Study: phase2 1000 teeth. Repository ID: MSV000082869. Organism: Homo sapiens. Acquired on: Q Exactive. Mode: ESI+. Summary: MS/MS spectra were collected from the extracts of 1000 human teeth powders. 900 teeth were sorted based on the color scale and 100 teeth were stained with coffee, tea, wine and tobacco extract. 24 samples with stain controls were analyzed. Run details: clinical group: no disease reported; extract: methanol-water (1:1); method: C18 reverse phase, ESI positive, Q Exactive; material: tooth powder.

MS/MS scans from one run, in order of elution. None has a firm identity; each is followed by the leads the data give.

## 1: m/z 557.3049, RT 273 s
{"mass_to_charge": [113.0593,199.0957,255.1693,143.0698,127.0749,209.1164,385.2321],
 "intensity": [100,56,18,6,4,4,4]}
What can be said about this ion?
Formula candidates: C27H45N2O10+ (97% of fragment height). Assuming C27H45N2O10+: assigned ions: 385.2321 C19H33N2O6+, 255.1693 C13H23N2O3+, 209.1164 C12H17O3+, 199.0957 C10H15O4+, 143.0698 C7H11O3+, 127.0749 C7H11O2+, 113.0593 C6H9O2+.

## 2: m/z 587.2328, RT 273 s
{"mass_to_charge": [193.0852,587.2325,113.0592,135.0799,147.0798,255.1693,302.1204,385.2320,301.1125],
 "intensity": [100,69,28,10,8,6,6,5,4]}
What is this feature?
Formula candidates: C28H35N4O10+ (100% of fragment height). Low-mass fragments fit 135.0799 C9H11O+, 113.0592 C6H9O2+.

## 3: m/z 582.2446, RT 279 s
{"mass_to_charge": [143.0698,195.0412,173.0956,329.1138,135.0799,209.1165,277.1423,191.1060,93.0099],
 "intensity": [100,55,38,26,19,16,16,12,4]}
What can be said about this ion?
Formula candidates: C28H41NO10P+ (100% of fragment height). Low-mass fragments fit 143.0698 C7H11O3+, 135.0799 C9H11O+.
